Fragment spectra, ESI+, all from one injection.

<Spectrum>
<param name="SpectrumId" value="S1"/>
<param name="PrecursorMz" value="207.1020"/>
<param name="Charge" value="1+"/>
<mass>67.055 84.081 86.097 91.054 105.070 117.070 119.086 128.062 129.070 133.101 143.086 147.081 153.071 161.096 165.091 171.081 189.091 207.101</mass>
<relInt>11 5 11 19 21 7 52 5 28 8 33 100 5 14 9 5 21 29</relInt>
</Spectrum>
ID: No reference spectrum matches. No formula scored well. Mass differences fit H2O to 189.091, CH2O2 to 161.096, C2H4O2 to 147.081, CH2O2 + H2O to 143.086. Fragments with one fitting formula: 143.086 C11H11+, 129.070 C10H9+, 119.086 C9H11+, 105.070 C8H9+, 91.054 C7H7+. It comes off at 3.3 min.

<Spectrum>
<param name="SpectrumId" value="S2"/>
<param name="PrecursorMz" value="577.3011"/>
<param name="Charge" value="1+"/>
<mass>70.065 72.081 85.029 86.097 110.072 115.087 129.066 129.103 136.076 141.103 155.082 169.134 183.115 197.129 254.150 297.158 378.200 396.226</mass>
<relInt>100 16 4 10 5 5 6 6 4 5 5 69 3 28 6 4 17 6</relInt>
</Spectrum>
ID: Best ion formula, uncertain: C27H41N6O8+. The call may need more than this one scan. It comes off at 4.1 min.

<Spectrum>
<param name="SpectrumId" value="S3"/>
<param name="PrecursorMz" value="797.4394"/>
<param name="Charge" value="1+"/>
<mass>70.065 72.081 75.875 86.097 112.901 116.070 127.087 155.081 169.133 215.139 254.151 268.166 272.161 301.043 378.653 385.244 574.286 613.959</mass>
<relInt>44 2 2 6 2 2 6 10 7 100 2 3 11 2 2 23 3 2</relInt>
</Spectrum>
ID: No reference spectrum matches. No formula scored well. Fragments with one fitting formula: 155.081 C7H11N2O2+, 127.087 C6H11N2O+, 86.097 C5H12N+, 70.065 C4H8N+. It comes off at 4.2 min.

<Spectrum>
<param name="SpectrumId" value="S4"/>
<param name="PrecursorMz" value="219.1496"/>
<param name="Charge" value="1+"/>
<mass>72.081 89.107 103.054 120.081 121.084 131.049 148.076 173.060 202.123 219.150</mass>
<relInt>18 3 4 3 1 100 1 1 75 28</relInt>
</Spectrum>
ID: Main product ions: 202.123 C13H16NO+, 131.049 C9H7O+. Tentatively Cinnamoyl putrescin, NCCCCNC(=O)C=Cc1ccccc1 (C13H18N2O, [M+H]+). Likely class: Cinnamic acids and derivatives. It comes off at 4.5 min.
Chance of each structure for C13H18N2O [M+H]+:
  Cinnamoyl putrescin, NCCCCNC(=O)C=Cc1ccccc1, p=0.67
  something else, p=0.33

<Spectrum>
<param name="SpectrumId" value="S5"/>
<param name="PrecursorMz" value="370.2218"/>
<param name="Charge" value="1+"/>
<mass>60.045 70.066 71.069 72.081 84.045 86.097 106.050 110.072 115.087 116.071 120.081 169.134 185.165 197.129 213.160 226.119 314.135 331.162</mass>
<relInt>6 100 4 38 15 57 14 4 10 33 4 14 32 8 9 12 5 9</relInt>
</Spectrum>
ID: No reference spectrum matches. No formula scored well. Fragments with one fitting formula: 116.071 C5H10NO2+, 86.097 C5H12N+, 84.045 C4H6NO+, 72.081 C4H10N+, 70.066 C4H8N+. It comes off at 4.9 min.

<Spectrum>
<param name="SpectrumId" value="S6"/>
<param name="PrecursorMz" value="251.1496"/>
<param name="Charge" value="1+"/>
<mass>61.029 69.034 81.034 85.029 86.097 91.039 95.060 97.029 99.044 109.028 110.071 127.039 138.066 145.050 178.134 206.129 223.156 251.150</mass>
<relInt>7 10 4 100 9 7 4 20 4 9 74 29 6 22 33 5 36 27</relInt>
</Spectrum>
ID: Likely formula C11H22O6 ([M+H]+, ion C11H23O6+). It comes off at 4.9 min.

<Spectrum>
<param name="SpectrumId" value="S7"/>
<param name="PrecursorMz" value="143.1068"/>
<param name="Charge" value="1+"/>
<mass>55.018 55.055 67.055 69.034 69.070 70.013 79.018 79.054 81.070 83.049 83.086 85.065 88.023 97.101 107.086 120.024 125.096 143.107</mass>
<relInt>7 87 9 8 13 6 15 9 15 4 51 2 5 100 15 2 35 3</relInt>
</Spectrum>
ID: Peaks explained: 125.096 C8H13O+, 107.086 C8H11+, 97.101 C7H13+, 83.086 C6H11+, 81.070 C6H9+, 55.055 C4H7+. [M+H]+ of C8H14O2; a weak lead is gamma-Octanolactone, CCCCC1CCC(=O)O1 or something close to it. Likely class: Lactones. It comes off at 6.0 min.
Chance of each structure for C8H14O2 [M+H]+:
  gamma-Octanolactone, CCCCC1CCC(=O)O1, p=0.49
  CCCC1CCCC(=O)O1, p=0.17
  something else, p=0.34

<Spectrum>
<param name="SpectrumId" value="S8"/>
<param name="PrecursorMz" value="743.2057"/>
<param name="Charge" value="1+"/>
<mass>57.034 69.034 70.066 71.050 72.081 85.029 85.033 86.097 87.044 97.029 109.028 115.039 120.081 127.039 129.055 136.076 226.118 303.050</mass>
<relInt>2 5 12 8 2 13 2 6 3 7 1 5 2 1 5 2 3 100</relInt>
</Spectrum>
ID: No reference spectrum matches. No formula scored well. Fragments with one fitting formula: 97.029 C5H5O2+, 86.097 C5H12N+, 85.029 C4H5O2+, 71.050 C4H7O+, 70.066 C4H8N+. It comes off at 6.0 min.

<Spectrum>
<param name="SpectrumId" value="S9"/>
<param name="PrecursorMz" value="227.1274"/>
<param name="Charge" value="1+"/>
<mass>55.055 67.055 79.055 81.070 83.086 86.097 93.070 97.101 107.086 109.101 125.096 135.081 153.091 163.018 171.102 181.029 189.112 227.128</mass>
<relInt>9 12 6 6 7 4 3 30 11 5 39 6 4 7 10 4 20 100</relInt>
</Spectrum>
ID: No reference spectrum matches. No formula scored well. Mass differences fit C6H10O4 to 81.070. Fragments with one fitting formula: 171.102 C9H15O3+, 125.096 C8H13O+, 107.086 C8H11+, 97.101 C7H13+, 67.055 C5H7+. It comes off at 6.6 min.

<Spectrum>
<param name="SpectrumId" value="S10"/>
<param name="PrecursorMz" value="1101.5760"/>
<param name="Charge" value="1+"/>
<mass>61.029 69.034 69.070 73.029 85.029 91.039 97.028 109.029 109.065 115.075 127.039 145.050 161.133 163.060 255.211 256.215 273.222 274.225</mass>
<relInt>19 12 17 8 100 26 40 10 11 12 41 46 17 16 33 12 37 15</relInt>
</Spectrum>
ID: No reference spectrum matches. No formula scored well. Fragments with one fitting formula: 145.050 C6H9O4+, 127.039 C6H7O3+, 97.028 C5H5O2+, 91.039 C3H7O3+, 85.029 C4H5O2+. It comes off at 7.6 min.

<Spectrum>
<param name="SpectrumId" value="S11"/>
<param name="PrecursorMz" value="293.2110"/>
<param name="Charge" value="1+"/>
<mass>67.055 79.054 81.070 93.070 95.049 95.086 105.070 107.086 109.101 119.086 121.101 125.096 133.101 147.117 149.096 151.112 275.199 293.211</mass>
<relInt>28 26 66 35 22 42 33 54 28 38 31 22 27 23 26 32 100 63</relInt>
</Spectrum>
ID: Main product ions: 119.086 C9H11+, 107.086 C8H11+, 105.070 C8H9+, 95.086 C7H11+, 93.070 C7H9+, 81.070 C6H9+. Composition C18H29O3+; not identified further. Likely class: Fatty Acyls. It comes off at 7.6 min.

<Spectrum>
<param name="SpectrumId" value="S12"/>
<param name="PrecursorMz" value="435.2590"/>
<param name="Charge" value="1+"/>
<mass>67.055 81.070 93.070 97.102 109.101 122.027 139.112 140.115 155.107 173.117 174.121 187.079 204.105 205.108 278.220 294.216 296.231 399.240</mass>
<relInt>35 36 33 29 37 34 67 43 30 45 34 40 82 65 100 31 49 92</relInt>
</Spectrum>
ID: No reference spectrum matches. No formula scored well. Fragments with one fitting formula: 139.112 C9H15O+, 109.101 C8H13+, 93.070 C7H9+, 81.070 C6H9+, 67.055 C5H7+. It comes off at 8.0 min.

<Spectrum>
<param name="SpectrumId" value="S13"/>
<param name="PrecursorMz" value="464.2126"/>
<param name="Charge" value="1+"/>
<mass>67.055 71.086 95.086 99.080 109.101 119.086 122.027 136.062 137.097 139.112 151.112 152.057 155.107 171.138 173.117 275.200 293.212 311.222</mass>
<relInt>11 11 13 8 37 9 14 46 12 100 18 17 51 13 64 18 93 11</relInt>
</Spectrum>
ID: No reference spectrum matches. No formula scored well. Fragments with one fitting formula: 173.117 C9H17O3+, 155.107 C9H15O2+, 139.112 C9H15O+, 136.062 C5H6N5+, 109.101 C8H13+. It comes off at 8.2 min.

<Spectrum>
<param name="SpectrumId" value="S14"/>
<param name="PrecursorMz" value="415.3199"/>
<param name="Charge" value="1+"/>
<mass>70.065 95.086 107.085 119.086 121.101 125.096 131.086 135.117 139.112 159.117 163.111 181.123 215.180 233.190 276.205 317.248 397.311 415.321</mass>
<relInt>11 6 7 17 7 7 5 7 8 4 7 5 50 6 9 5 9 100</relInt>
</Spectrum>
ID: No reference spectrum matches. No formula scored well. Fragments with one fitting formula: 139.112 C9H15O+, 135.117 C10H15+, 125.096 C8H13O+, 119.086 C9H11+, 70.065 C4H8N+. It comes off at 8.5 min.

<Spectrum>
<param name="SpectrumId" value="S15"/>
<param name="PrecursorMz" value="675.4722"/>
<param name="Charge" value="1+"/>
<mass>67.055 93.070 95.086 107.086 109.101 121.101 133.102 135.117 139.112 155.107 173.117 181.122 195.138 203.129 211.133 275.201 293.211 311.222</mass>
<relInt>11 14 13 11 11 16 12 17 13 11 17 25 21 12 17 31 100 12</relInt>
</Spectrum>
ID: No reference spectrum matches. No formula scored well. Fragments with one fitting formula: 173.117 C9H17O3+, 135.117 C10H15+, 121.101 C9H13+, 95.086 C7H11+, 93.070 C7H9+. It comes off at 8.8 min.

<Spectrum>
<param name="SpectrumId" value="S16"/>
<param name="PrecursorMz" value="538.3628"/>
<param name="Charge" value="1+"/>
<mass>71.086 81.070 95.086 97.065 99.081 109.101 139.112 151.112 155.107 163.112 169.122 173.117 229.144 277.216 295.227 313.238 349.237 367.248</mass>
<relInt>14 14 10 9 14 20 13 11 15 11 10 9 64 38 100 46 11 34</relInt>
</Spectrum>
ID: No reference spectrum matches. No formula scored well. Fragments with one fitting formula: 155.107 C9H15O2+, 109.101 C8H13+, 99.081 C6H11O+, 81.070 C6H9+, 71.086 C5H11+. It comes off at 8.9 min.

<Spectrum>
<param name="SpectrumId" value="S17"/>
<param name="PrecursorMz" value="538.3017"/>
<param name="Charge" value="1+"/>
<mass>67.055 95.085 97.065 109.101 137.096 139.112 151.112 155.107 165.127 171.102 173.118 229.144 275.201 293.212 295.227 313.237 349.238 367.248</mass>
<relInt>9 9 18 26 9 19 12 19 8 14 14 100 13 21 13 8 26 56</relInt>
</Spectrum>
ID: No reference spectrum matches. Formula candidates: C28H44NO9+, score 0.86. Under C28H44NO9+: fragments: 367.248 C21H35O5+, 229.144 C12H21O4+. It comes off at 8.9 min.

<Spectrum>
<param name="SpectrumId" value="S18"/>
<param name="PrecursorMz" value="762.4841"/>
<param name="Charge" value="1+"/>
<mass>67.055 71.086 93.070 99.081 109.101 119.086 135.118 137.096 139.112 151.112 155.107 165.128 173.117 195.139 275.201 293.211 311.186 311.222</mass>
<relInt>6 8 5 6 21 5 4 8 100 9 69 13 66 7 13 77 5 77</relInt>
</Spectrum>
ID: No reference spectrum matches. No formula scored well. Fragments with one fitting formula: 173.117 C9H17O3+, 165.128 C11H17O+, 155.107 C9H15O2+, 139.112 C9H15O+, 109.101 C8H13+. It comes off at 9.1 min.

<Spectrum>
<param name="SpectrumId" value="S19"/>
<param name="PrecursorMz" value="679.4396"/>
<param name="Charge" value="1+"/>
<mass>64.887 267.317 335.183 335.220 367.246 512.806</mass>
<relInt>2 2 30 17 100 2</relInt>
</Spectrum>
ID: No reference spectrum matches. Formula candidates: C36H64NaO10+, score 0.46. It comes off at 10.6 min.

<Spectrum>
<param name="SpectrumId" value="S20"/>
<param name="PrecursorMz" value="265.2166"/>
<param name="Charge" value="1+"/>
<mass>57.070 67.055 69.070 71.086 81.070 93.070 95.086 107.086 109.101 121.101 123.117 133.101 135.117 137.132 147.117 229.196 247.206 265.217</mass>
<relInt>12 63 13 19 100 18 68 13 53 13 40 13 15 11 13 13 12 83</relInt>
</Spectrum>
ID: Tentatively the lipid FA 16:3 methyl ester (C17H28O2, [M+H]+). It comes off at 10.8 min.

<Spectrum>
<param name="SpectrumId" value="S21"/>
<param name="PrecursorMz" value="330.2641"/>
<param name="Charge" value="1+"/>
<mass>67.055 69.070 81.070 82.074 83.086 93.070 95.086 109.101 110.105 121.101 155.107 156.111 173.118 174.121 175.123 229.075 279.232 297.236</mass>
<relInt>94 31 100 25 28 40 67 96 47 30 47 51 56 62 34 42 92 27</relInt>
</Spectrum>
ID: Likely formula C18H32O4 ([M+NH4]+, ion C18H36NO4+). It comes off at 11.3 min.

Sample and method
Source given for the study: 818|Bacteroides thetaiotaomicron
MS platform: Q Exactive
Preparation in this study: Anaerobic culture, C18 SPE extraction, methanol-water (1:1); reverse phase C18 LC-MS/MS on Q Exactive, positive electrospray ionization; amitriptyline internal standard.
Extract: C18 SPE, methanol-water (1:1)
Method: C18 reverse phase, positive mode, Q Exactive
Medium: PSB
Treatment: Tomato extract
Time: 72 h
Dataset: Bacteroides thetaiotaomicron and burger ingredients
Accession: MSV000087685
